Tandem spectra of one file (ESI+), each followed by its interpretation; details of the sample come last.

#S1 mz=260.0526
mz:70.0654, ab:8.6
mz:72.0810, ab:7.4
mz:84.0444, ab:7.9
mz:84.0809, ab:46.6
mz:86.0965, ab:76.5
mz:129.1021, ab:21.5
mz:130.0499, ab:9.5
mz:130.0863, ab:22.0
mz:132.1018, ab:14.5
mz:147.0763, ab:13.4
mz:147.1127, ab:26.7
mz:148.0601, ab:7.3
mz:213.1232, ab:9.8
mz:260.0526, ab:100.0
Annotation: [M+K]+ of C8H15NO6; a weak lead is N-acetylglucosamine, CC(=O)NC1C(O)OC(CO)C(O)C1O or something close to it. This ion alone may not settle the call. (p = 0.66). tR 17 s.
Annotated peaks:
m/z 260.0526 C8H15KNO6+ (precursor)
m/z 148.0601 C5H10NO4+
m/z 132.1018 C6H14NO2+
m/z 130.0863 C6H12NO2+
m/z 130.0499 C5H8NO3+
m/z 86.0965 C5H12N+
m/z 84.0809 C5H10N+
m/z 84.0444 C4H6NO+
m/z 72.0810 C4H10N+
m/z 70.0654 C4H8N+

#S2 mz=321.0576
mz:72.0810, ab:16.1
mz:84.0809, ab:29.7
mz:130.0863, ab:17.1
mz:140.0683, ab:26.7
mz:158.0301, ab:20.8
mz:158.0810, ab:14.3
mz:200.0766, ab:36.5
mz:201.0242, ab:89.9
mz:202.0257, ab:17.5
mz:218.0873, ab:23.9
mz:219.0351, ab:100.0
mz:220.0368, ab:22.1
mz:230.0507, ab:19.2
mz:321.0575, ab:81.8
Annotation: By mass alone: 130.0863 C6H12NO2+, 84.0809 C5H10N+, 72.0810 C4H10N+. Often a marker: 84.0809 (lysine or pipecolate immonium); isomers are possible. tR 17 s.

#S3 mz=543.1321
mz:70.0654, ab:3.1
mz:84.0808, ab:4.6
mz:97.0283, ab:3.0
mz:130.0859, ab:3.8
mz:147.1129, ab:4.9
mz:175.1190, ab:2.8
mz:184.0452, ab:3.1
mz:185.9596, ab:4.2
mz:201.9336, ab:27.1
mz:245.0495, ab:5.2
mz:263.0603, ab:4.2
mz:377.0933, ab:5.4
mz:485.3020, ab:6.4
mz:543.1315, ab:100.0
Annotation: By mass alone: 147.1129 C6H15N2O2+, 84.0808 C5H10N+, 70.0654 C4H8N+. Often a marker: 84.0808 (lysine or pipecolate immonium); isomers are possible. tR 17 s.

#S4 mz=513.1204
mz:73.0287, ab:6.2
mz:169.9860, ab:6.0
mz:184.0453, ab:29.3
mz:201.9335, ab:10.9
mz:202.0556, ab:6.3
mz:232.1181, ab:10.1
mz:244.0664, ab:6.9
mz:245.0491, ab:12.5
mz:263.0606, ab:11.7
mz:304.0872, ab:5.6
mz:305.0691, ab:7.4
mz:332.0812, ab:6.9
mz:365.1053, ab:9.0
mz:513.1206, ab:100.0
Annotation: By mass alone: 73.0287 C3H5O2+. tR 17 s.

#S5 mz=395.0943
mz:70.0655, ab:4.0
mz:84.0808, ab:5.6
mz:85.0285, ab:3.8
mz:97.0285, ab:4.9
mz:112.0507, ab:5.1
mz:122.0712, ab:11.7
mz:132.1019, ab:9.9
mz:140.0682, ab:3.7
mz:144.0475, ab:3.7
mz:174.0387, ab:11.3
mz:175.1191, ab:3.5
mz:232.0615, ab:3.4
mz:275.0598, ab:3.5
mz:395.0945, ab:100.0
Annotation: By mass alone: 122.0712 C6H8N3+, 97.0285 C5H5O2+, 85.0285 C4H5O2+, 84.0808 C5H10N+, 70.0655 C4H8N+. Often a marker: 84.0808 (lysine or pipecolate immonium), 70.0655 (proline immonium); isomers are possible. tR 17 s.

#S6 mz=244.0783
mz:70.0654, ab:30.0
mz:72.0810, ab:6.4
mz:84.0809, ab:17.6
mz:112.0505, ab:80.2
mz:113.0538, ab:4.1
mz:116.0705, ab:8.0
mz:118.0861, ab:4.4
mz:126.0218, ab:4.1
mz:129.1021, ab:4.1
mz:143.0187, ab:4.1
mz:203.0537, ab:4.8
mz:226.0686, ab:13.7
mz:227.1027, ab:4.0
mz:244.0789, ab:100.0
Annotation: C8H15NNaO6+; most likely C8H15NO6 as [M+Na]+. No structure assigned. tR 18 s.

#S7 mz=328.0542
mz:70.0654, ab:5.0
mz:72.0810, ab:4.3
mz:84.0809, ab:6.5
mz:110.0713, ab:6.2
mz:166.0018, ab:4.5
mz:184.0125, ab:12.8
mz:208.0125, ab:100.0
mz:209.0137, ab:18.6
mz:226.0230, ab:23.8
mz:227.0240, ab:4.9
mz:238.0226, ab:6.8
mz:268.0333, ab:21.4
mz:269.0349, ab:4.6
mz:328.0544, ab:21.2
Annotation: Mass differences fit C2H4O2 to 268.0333. By mass alone: 84.0809 C5H10N+. Tentative formulas, best first: C8H15N3O9P+ (score 0.48, explains 85%). tR 18 s.

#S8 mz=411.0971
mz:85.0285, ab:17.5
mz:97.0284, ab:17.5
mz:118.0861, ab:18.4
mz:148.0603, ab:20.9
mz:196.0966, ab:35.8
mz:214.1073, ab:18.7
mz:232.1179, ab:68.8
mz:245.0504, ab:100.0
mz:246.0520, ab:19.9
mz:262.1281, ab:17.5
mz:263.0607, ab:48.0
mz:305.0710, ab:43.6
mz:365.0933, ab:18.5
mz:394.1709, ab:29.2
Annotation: Mass differences fit CH2O2 to 365.0933. By mass alone: 118.0861 C5H12NO2+, 97.0284 C5H5O2+, 85.0285 C4H5O2+. Tentative formulas, best first: C16H19N4O7S+ (score 0.30, explains 90%). tR 19 s.

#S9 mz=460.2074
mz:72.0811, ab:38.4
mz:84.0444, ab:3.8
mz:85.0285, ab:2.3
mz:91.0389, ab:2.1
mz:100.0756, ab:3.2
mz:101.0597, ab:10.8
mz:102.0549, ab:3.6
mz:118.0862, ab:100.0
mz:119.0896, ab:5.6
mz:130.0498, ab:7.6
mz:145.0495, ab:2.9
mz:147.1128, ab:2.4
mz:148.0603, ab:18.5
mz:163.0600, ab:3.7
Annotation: Tentative formulas, best first: C23H30N3O7+ (score 0.52, explains 93%). If right, neutral C23H29N3O7, [M+H]+. Assuming C23H30N3O7+: main product ions: 148.0603 C5H10NO4+, 130.0498 C5H8NO3+, 118.0862 C5H12NO2+, 101.0597 C5H9O2+, 72.0811 C4H10N+. tR 20 s.

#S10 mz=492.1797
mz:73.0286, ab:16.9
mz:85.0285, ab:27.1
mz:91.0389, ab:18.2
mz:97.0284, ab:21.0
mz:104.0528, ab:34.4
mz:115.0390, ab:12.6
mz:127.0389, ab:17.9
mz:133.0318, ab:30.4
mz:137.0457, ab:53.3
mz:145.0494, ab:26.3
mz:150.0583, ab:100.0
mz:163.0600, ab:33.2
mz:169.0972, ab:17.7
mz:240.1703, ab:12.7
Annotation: By mass alone: 169.0972 C8H13N2O2+, 127.0389 C6H7O3+, 115.0390 C5H7O3+, 97.0284 C5H5O2+, 91.0389 C3H7O3+, 85.0285 C4H5O2+, 73.0286 C3H5O2+. tR 21 s.

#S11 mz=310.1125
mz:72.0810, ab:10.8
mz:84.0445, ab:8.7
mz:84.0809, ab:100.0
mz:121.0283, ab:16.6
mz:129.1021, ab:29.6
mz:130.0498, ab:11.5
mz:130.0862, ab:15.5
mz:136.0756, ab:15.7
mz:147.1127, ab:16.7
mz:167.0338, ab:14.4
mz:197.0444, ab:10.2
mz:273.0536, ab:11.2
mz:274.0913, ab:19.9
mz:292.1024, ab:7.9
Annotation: [M+H]+ of C11H19NO9; a weak lead is N-acetylneuraminate, CC(=O)NC1C(O)CC(O)(C(=O)O)OC1C(O)C(O)CO or something close to it. (p = 0.67). tR 21 s.
Ranked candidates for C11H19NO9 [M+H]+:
N-acetylneuraminate, CC(=O)NC1C(O)CC(O)(C(=O)O)OC1C(O)C(O)CO 0.17
Aceneuramic acid, CC(=O)NC(C(O)CC(=O)C(=O)O)C(O)C(O)C(O)CO 0.16
CC(=O)NC1C(C(=O)O)OC(C(O)C(O)CO)C(O)C1O 0.06
CC(=O)NC(C(O)C(O)CO)C1OC(O)(C(=O)O)CC1O 0.04
CC(=O)NC1C(O)CC2(OC1C(O)C(O)CO)OC2(O)O 0.04
not listed 0.53
Annotated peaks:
m/z 292.1024 C11H18NO8+ loss of H2O
m/z 274.0913 C11H16NO7+ loss of 2 H2O
m/z 197.0444 C9H9O5+
m/z 167.0338 C8H7O4+
m/z 136.0756 C8H10NO+
m/z 130.0862 C6H12NO2+
m/z 130.0498 C5H8NO3+
m/z 121.0283 C7H5O2+
m/z 84.0809 C5H10N+
m/z 84.0445 C4H6NO+
m/z 72.0810 C4H10N+

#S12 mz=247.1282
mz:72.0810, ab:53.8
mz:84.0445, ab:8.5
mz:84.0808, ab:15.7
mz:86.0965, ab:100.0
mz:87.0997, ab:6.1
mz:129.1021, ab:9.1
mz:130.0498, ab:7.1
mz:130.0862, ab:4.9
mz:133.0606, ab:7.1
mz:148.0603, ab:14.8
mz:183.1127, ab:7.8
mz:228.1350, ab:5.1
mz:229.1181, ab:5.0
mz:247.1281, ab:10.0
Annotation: C10H19N2O5+; most likely C10H18N2O5 as [M+H]+. No structure assigned. (p = 0.99). tR 22 s.
Ranked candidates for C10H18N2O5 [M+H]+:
Ile-Asp, CCC(C)C(N)C(=O)NC(CC(=O)O)C(=O)O 0.13
Leu-Asp, CC(C)CC(N)C(=O)NC(CC(=O)O)C(=O)O 0.11
Asp-Ile, CCC(C)C(NC(=O)C(N)CC(=O)O)C(=O)O 0.07
not listed 0.69
Annotated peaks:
m/z 247.1281 C10H19N2O5+ (precursor)
m/z 229.1181 C10H17N2O4+ loss of H2O
m/z 183.1127 C9H15N2O2+ loss of CH2O2 + H2O
m/z 148.0603 C5H10NO4+ loss of C5H9NO
m/z 133.0606 C4H9N2O3+
m/z 130.0862 C6H12NO2+
m/z 130.0498 C5H8NO3+
m/z 129.1021 C6H13N2O+
m/z 86.0965 C5H12N+
m/z 84.0808 C5H10N+
m/z 84.0445 C4H6NO+
m/z 72.0810 C4H10N+

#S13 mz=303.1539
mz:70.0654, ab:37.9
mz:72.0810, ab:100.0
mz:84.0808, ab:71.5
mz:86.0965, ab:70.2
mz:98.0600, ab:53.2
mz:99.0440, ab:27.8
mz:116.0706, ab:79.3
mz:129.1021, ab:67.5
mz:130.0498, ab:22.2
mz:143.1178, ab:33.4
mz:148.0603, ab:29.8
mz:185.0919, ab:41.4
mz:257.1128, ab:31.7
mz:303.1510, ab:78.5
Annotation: Mass differences fit C2H6O to 257.1128. By mass alone: 130.0498 C5H8NO3+, 116.0706 C5H10NO2+, 99.0440 C5H7O2+, 98.0600 C5H8NO+, 86.0965 C5H12N+, 84.0808 C5H10N+, 72.0810 C4H10N+, 70.0654 C4H8N+. Often a marker: 86.0965 (leucine or isoleucine immonium), 84.0808 (lysine or pipecolate immonium), 70.0654 (proline immonium); isomers are possible. Tentative formulas, best first: C13H23N2O6+ (score 0.28, explains 89%). tR 22 s.

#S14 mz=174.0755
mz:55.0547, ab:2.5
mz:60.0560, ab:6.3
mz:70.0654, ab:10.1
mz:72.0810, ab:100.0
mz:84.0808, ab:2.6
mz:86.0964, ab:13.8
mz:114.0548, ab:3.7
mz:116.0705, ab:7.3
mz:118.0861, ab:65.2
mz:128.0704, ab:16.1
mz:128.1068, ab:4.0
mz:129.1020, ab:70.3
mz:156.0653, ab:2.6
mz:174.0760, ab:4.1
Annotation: C7H12NO4+; most likely C7H11NO4 as [M+H]+. No structure assigned. (p = 0.81). tR 22 s.
Annotated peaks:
m/z 174.0760 C7H12NO4+ (precursor)
m/z 128.0704 C6H10NO2+ loss of CH2O2
m/z 118.0861 C5H12NO2+ loss of C2O2
m/z 116.0705 C5H10NO2+ loss of C2H2O2
m/z 86.0964 C5H12N+ loss of C2O4
m/z 72.0810 C4H10N+
m/z 70.0654 C4H8N+

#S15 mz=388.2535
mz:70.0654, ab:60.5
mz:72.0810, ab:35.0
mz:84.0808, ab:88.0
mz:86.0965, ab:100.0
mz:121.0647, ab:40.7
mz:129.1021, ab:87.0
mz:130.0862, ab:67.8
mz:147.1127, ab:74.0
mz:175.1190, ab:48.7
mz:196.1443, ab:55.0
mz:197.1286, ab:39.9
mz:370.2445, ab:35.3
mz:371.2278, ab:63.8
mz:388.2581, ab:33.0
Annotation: C17H34N5O5+; most likely C17H33N5O5 as [M+H]+. No structure assigned. Class: Polypeptides. (p = 0.96). tR 22 s.
Ranked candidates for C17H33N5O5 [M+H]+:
glutaminylisoleucyllysine, CCC(C)C(NC(=O)C(N)CCC(N)=O)C(=O)NC(CCCCN)C(=O)O 0.16
glutaminylleucyllysine, CC(C)CC(NC(=O)C(N)CCC(N)=O)C(=O)NC(CCCCN)C(=O)O 0.14
not listed 0.70
Annotated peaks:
m/z 388.2581 C17H34N5O5+ (precursor)
m/z 371.2278 C17H31N4O5+ loss of NH3
m/z 370.2445 C17H32N5O4+ loss of H2O
m/z 197.1286 C10H17N2O2+
m/z 196.1443 C10H18N3O+
m/z 175.1190 C6H15N4O2+
m/z 147.1127 C6H15N2O2+
m/z 130.0862 C6H12NO2+
m/z 129.1021 C6H13N2O+
m/z 121.0647 C8H9O+
m/z 86.0965 C5H12N+
m/z 84.0808 C5H10N+
m/z 72.0810 C4H10N+
m/z 70.0654 C4H8N+

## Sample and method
Species: Mus musculus
Instrument: Q Exactive
Study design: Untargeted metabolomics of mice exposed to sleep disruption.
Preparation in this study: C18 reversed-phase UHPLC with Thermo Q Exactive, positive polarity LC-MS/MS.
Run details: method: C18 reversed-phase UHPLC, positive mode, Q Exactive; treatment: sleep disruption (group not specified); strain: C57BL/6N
Study: ONR MouseStudy
